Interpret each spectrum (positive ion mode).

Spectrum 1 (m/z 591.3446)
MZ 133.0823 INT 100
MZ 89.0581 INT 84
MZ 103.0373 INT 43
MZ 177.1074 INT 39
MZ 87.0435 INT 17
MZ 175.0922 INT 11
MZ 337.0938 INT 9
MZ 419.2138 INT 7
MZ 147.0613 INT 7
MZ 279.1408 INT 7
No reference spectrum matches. No confident formula. Low-mass fragments fit 103.0373 C4H7O3+, 89.0581 C4H9O2+, 87.0435 C4H7O2+. tR 203 s.

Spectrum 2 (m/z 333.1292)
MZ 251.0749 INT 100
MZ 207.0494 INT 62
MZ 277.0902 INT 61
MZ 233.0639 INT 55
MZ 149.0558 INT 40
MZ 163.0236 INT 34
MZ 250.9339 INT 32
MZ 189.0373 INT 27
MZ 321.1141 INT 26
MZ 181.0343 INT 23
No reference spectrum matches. Tentative formulas, best first: C13H21N2O8+, score 0.21. tR 204 s.

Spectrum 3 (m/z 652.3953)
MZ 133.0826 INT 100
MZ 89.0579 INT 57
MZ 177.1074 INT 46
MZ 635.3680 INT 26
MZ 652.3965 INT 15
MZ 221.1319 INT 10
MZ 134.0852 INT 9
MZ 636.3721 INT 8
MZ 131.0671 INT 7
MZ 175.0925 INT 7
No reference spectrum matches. No confident formula. Precursor loses NH3 to 635.3680. Low-mass fragments fit 89.0579 C4H9O2+. tR 207 s.

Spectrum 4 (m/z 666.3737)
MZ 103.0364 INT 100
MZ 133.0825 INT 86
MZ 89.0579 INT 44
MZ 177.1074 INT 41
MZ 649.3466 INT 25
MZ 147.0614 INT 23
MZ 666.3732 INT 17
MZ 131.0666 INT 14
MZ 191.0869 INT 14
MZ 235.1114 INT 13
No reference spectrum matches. No confident formula. Precursor loses NH3 to 649.3466. Low-mass fragments fit 89.0579 C4H9O2+. tR 209 s.

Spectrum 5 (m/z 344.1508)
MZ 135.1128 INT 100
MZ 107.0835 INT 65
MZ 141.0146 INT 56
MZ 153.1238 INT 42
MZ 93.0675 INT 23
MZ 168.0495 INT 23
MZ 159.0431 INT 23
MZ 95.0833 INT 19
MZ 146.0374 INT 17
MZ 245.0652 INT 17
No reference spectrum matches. No confident formula. tR 209 s.

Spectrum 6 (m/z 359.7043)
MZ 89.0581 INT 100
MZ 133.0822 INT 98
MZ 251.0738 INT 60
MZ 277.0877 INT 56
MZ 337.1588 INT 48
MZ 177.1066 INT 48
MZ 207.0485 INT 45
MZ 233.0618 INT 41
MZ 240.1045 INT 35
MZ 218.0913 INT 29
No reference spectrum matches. No confident formula. Low-mass fragments fit 89.0581 C4H9O2+. tR 211 s.

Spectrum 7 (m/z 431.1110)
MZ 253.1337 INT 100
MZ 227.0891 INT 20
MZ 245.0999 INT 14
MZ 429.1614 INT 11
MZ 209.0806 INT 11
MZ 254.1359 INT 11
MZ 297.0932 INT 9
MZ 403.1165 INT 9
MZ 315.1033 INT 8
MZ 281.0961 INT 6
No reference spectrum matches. Tentative formulas, best first: C17H23N2O9S+, score 0.13. tR 214 s.

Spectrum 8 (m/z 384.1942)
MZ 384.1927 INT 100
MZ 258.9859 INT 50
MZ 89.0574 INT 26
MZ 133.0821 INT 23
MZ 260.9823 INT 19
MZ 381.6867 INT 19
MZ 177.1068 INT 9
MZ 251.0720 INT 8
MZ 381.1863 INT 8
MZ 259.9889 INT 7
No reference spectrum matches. No confident formula. tR 215 s.

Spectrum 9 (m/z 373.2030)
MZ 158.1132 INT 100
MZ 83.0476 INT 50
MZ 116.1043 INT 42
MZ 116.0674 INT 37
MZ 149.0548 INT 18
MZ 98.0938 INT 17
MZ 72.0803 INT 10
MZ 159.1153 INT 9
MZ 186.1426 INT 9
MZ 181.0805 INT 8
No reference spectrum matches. No confident formula. Low-mass fragments fit 72.0803 C4H10N+. tR 216 s.

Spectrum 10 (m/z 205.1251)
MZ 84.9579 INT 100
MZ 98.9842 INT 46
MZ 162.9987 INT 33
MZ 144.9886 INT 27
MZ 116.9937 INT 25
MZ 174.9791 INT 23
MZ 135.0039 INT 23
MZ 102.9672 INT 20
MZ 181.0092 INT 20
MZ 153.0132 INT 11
Ion formula probably C13H17O2+. This scan alone may not settle the call. Some main peaks are unassigned, so the spectrum may be mixed. tR 217 s.

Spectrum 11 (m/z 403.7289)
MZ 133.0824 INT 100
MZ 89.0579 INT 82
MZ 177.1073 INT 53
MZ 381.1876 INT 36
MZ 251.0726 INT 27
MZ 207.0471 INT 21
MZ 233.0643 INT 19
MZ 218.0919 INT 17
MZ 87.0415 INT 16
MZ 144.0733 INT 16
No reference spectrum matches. No confident formula. Low-mass fragments fit 89.0579 C4H9O2+. tR 218 s.

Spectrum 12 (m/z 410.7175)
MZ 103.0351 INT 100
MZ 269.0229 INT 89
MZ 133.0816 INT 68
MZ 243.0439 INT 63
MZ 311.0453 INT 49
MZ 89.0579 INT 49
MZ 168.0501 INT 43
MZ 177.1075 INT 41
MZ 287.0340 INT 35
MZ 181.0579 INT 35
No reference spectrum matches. No confident formula. tR 221 s.

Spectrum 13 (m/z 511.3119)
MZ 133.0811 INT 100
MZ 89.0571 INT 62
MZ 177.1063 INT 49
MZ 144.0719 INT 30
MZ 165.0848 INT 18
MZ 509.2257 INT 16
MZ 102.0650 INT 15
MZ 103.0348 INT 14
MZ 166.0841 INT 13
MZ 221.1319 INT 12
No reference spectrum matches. No confident formula. tR 233 s.

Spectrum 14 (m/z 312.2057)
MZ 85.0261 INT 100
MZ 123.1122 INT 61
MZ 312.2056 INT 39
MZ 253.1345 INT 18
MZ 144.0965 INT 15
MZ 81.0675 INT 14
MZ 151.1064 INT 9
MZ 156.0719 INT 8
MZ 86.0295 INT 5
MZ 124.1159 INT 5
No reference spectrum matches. No confident formula. Precursor loses C3H9N to 253.1345. Low-mass fragments fit 151.1064 C5H15N2O3+. tR 234 s.

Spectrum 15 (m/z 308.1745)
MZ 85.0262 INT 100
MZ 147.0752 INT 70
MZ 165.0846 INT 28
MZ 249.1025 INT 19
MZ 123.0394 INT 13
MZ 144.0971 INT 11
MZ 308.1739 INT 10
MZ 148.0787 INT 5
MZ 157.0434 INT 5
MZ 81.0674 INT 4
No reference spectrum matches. No confident formula. Precursor loses C3H9N to 249.1025. Low-mass fragments fit 147.0752 C5H11N2O3+. tR 236 s.

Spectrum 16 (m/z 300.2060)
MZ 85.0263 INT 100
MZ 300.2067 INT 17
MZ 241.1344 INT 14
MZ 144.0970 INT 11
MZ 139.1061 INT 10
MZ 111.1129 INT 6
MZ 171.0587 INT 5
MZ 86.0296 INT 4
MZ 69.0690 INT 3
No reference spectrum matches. Tentative formulas, best first: C18H26N3O+, score 0.16. Precursor loses C3H9N to 241.1344. tR 238 s.

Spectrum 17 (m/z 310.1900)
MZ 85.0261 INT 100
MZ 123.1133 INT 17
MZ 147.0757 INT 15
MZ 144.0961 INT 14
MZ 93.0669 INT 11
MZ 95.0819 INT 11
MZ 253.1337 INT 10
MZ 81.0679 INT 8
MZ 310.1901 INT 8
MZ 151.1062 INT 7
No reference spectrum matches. No confident formula. Low-mass fragments fit 151.1062 C5H15N2O3+. tR 238 s.

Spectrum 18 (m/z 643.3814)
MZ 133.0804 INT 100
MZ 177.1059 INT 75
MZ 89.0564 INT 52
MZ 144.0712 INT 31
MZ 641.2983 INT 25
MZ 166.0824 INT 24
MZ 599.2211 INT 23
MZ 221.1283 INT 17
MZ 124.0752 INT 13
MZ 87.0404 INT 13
Ion formula probably C32H55N2O11+. This ion alone may not settle the call. Some main peaks are unassigned, so the spectrum may be mixed. tR 247 s.

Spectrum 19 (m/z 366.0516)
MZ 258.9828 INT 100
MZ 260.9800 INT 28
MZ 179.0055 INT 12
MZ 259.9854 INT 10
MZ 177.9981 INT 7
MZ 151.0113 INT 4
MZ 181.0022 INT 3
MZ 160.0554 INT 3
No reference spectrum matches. Tentative formulas, best first: C16H13N3NaO4S+, score 0.16. tR 251 s.

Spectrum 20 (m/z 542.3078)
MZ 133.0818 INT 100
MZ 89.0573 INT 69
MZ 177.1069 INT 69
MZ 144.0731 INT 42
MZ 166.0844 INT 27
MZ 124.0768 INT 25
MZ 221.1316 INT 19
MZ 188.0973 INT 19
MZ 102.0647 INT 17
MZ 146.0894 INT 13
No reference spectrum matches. No confident formula. Low-mass fragments fit 102.0647 C3H8N3O+. tR 272 s.

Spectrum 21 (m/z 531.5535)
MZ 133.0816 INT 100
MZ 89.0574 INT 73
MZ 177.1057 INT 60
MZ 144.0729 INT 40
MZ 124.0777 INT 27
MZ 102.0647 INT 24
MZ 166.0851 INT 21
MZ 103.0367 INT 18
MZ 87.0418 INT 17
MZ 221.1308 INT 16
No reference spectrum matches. No confident formula. Low-mass fragments fit 124.0777 C7H10NO+, 102.0647 C3H8N3O+. tR 273 s.

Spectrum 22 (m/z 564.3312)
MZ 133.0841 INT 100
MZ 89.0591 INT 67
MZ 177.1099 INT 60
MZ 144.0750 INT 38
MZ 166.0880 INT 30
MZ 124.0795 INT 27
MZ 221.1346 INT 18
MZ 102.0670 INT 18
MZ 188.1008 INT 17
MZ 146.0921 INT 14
Ion formula probably C26H50N3O8S+. This ion alone may not settle the call. tR 274 s.
Annotated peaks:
  89.0591 C4H9O2+
  102.0670 C3H8N3O+
  146.0921 C5H12N3O2+

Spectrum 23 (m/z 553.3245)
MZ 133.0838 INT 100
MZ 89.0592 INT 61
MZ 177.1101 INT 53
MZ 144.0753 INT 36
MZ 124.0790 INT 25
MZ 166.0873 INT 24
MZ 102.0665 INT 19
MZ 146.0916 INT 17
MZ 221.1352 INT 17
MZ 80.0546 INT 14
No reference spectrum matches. No confident formula. Low-mass fragments fit 144.0753 C5H10N3O2+, 89.0592 C4H9O2+. tR 274 s.

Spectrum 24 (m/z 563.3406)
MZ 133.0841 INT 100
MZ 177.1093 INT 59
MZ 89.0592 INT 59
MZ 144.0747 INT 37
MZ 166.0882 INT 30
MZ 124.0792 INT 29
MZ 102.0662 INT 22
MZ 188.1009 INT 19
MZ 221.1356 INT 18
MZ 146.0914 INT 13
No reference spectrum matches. No confident formula. Low-mass fragments fit 89.0592 C4H9O2+. tR 274 s.

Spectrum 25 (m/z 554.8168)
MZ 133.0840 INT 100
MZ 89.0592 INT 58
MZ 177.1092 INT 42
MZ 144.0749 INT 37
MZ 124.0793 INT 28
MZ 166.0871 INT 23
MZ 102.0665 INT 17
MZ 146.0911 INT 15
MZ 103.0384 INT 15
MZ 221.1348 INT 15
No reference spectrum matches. No confident formula. Low-mass fragments fit 103.0384 C4H7O3+, 89.0592 C4H9O2+. tR 275 s.

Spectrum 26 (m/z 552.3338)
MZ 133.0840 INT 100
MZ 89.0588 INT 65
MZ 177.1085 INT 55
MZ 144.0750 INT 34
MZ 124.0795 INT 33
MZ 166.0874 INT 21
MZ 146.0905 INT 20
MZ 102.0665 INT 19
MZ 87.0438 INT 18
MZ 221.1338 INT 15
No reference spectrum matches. No confident formula. Low-mass fragments fit 144.0750 C5H10N3O2+, 89.0588 C4H9O2+, 87.0438 C4H7O2+. tR 275 s.

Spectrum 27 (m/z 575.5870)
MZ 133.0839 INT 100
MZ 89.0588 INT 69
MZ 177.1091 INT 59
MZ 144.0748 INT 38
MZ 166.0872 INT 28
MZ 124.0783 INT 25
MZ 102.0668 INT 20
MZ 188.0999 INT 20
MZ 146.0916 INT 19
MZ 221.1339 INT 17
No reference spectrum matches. No confident formula. Low-mass fragments fit 89.0588 C4H9O2+. tR 275 s.

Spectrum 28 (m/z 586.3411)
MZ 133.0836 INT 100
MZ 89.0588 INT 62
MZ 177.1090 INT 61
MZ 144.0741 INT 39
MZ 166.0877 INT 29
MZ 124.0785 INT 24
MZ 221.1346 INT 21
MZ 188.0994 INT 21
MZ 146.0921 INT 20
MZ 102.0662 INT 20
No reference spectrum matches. No confident formula. Low-mass fragments fit 89.0588 C4H9O2+. tR 276 s.

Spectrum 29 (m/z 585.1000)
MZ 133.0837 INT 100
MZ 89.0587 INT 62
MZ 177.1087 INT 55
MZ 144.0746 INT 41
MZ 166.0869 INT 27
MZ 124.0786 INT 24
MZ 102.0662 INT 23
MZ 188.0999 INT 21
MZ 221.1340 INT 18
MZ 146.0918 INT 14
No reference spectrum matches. No confident formula. Low-mass fragments fit 89.0587 C4H9O2+. tR 276 s.

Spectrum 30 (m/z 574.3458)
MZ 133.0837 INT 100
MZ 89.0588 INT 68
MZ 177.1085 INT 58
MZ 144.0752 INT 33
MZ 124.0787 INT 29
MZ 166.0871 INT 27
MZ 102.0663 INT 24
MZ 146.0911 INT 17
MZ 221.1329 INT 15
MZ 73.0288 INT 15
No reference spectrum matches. No confident formula. Low-mass fragments fit 144.0752 C5H10N3O2+, 89.0588 C4H9O2+, 73.0288 C3H5O2+. tR 276 s.

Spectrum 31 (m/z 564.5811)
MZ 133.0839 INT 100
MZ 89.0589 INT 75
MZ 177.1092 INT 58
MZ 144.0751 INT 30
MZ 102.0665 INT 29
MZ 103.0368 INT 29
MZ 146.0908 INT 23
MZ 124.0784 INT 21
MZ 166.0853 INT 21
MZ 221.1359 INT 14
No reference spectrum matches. No confident formula. Low-mass fragments fit 146.0908 C5H12N3O2+, 144.0751 C5H10N3O2+, 89.0589 C4H9O2+. tR 276 s.

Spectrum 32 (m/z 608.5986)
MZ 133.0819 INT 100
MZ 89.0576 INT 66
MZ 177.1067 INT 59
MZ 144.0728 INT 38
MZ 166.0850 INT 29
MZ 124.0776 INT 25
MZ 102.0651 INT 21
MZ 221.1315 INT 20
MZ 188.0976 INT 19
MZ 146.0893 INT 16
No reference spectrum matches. No confident formula. Low-mass fragments fit 124.0776 C7H10NO+. tR 277 s.

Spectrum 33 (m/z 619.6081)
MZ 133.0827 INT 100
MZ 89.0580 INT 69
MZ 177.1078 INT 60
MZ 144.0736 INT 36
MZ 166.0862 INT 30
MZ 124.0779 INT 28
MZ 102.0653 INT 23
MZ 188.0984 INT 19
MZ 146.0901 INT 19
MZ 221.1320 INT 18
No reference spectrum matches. No confident formula. Low-mass fragments fit 89.0580 C4H9O2+. tR 279 s.

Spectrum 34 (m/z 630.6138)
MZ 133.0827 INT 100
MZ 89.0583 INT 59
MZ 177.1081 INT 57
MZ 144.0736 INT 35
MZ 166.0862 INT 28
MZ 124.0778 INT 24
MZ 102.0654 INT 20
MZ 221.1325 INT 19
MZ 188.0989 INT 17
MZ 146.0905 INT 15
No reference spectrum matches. No confident formula. Low-mass fragments fit 89.0583 C4H9O2+. tR 279 s.

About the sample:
Organism: Homo sapiens
MS platform: impact
Method: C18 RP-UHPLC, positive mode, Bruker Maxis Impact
Material: Urine
Clinical group: type 1 diabetes
Dataset: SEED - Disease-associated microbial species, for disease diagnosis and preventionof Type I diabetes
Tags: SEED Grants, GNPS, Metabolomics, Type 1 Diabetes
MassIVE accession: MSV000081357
